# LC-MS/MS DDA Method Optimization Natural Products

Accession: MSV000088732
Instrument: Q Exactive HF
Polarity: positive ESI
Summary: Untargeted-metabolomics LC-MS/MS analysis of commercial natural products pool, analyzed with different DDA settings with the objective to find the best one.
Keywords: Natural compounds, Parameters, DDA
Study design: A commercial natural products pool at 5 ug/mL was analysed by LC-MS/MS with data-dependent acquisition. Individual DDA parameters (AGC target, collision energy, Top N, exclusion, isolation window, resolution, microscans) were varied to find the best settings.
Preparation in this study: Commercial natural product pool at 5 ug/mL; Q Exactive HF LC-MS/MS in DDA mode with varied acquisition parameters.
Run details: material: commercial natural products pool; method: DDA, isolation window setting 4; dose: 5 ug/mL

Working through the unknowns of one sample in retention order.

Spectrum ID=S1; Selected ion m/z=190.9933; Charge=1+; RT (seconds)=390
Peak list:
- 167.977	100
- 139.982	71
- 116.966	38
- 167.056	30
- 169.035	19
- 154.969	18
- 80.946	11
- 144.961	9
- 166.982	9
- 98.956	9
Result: Likely inorganic or metal-containing ion.

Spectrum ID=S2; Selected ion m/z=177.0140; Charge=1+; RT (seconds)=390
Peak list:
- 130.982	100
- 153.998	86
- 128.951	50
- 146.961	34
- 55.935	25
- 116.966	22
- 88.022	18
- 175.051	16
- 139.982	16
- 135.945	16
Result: Likely inorganic or metal-containing ion. A better scan would help confirm this.

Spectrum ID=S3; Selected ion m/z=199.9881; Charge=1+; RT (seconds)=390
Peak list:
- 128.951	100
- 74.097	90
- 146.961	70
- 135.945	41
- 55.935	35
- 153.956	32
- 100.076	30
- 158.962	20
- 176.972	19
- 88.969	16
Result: Likely inorganic or metal-containing ion.

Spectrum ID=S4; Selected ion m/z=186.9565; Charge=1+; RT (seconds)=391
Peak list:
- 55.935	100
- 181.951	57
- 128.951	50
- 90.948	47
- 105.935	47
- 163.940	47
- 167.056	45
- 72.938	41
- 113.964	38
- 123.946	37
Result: Likely inorganic or metal-containing ion.

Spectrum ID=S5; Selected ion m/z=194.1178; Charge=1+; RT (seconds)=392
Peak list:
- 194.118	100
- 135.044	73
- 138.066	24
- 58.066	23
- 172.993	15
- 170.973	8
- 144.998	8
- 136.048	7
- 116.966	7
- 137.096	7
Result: Ion C11H16NO2+, likely [M+H]+ of C11H15NO2; structure open.
Assigned peaks: 58.066 C3H8N+; 135.044 C8H7O2+ (C3H9N lost); 137.096 C9H13O+ (C2H3NO lost); 194.118 C11H16NO2+ (precursor)

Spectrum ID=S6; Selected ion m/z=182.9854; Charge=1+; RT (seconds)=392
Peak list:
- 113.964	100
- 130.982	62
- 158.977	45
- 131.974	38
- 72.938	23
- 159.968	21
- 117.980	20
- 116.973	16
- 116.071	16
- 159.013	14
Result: Likely inorganic or metal-containing ion.

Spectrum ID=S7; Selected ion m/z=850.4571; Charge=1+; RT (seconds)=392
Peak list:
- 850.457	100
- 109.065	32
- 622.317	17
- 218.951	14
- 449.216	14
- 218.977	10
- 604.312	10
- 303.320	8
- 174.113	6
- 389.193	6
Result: [M+Na]+ of C42H69NO15; best candidate, uncertain: josamycin, COC1C(OC(C)=O)CC(=O)OC(C)CC=CC=CC(O)C(C)CC(CC=O)C1OC1OC(C)C(OC2CC(C)(O)C(OC(=O)CC(C)C)C(C)O2)C(N(C)C)C1O. Class: Carboxylic acids and derivatives.
Chance of each structure for C42H69NO15 [M+Na]+: josamycin, COC1C(OC(C)=O)CC(=O)OC(C)CC=CC=CC(O)C(C)CC(CC=O)C1OC1OC(C)C(OC2CC(C)(O)C(OC(=O)CC(C)C)C(C)O2)C(N(C)C)C1O, p=67%; COC1C(OC(C)=O)CC(=O)OC(C)CC(O)C=CC=CC(C)CC(CC=O)C1OC1OC(C)C(OC2CC(C)(O)C(OC(=O)CC(C)C)C(C)O2)C(N(C)C)C1O, p=10%; COC(=O)C1CC(=O)OC(C)CC=CC=CC(O)C(C)CC(CC=O)C(OC2OC(C)C(OC3CC(C)(O)C(OC(=O)CC(C)C)C(C)O3)C(N(C)C)C2O)C1OC, p=5%; COC1C(O)CC(=O)OC(C)CC=CC=CC(OC(C)=O)C(C)CC(CC=O)C1OC1OC(C)C(OC2CC(C)(O)C(OC(=O)CC(C)C)C(C)O2)C(N(C)C)C1O, p=4%; CCCC(=O)OC1C(C)OC(OC2C(C)OC(OC3C(CC=O)CC(C)C(OC(C)=O)C=CC=CCC(C)OC(=O)CC(O)C3OC)C(O)C2N(C)C)CC1(C)OC, p=4%; none of these, p=10%
Assigned peaks: 109.065 C7H9O+; 174.113 C8H16NO3+; 389.193 C20H30NaO6+; 449.216 C22H34NaO8+; 850.457 C42H69NNaO15+ (precursor)

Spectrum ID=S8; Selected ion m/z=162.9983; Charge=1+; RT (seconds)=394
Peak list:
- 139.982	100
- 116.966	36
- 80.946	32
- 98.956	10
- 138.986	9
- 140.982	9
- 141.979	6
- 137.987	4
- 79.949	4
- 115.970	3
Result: Likely inorganic or metal-containing ion.

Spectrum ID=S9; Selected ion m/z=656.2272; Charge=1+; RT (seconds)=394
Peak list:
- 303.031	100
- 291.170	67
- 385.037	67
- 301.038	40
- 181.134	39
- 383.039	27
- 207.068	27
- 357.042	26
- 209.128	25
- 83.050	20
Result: Low-mass fragments fit 83.050 C5H7O+. Ranked ion formulas (unconfirmed): C32H38N3O10S+ (score 0.26, explains 93%). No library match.

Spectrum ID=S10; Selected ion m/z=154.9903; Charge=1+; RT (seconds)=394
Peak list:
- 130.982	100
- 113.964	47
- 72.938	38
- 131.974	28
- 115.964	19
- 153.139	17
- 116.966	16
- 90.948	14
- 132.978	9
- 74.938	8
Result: Likely inorganic or metal-containing ion.

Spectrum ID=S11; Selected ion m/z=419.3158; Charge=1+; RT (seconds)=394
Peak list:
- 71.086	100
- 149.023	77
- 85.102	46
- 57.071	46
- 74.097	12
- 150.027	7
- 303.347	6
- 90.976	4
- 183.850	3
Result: Ion C26H43O4+, likely [M+H]+ of C26H42O4; structure open.
Chance of each structure for C26H42O4 [M+H]+: Diisononyl phthalate, CC(C)CCCCCCOC(=O)c1ccccc1C(=O)OCCCCCCC(C)C, p=30%; Bis(3,5,5-trimethylhexyl) phthalate, CC(CCOC(=O)c1ccccc1C(=O)OCCC(C)CC(C)(C)C)CC(C)(C)C, p=5%; bis(2,4-dimethylheptyl) benzene-1,2-dicarboxylate, CCCC(C)CC(C)COC(=O)c1ccccc1C(=O)OCC(C)CC(C)CCC, p=3%; none of these, p=62%
Assigned peaks: 57.071 C4H9+; 71.086 C5H11+; 85.102 C6H13+; 149.023 C8H5O3+

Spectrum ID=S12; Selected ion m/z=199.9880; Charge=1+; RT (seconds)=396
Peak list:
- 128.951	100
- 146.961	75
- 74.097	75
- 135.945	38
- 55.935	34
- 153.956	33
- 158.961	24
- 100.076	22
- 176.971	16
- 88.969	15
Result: Likely inorganic or metal-containing ion.

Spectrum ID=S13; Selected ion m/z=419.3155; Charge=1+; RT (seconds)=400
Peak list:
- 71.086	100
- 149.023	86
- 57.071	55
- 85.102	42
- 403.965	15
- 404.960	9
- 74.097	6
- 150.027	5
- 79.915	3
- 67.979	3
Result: Ion C26H43O4+, likely [M+H]+ of C26H42O4; structure open. Class: Benzene and substituted derivatives.
Chance of each structure for C26H42O4 [M+H]+: Diisononyl phthalate, CC(C)CCCCCCOC(=O)c1ccccc1C(=O)OCCCCCCC(C)C, p=30%; Bis(3,5,5-trimethylhexyl) phthalate, CC(CCOC(=O)c1ccccc1C(=O)OCCC(C)CC(C)(C)C)CC(C)(C)C, p=5%; bis(2,4-dimethylheptyl) benzene-1,2-dicarboxylate, CCCC(C)CC(C)COC(=O)c1ccccc1C(=O)OCC(C)CC(C)CCC, p=3%; none of these, p=62%
Assigned peaks: 57.071 C4H9+; 71.086 C5H11+; 85.102 C6H13+; 149.023 C8H5O3+

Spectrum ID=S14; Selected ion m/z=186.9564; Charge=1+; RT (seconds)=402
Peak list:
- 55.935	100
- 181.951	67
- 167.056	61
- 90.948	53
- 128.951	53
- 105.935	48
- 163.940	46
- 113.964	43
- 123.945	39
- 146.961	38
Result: Likely inorganic or metal-containing ion.

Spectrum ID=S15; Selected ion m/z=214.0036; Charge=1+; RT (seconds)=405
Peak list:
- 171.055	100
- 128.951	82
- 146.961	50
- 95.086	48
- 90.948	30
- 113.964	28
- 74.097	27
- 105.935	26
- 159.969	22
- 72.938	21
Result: Likely inorganic or metal-containing ion.
